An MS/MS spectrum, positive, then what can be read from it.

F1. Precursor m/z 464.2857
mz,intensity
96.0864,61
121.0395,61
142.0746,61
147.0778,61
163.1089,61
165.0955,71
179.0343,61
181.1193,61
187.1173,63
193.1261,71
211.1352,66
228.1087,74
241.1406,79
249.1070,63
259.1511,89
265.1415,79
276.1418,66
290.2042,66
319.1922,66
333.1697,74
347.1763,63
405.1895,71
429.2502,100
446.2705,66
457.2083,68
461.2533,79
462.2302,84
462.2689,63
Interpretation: Best ion formula, uncertain: C22H42NO9+. Another ion of the same compound would help confirm this. Elutes at 269 s.

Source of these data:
Organism: Homo sapiens
Acquired on: maXis
Preparation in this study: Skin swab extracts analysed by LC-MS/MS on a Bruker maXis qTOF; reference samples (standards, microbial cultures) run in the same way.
Sample metadata: material: skin swab
Study: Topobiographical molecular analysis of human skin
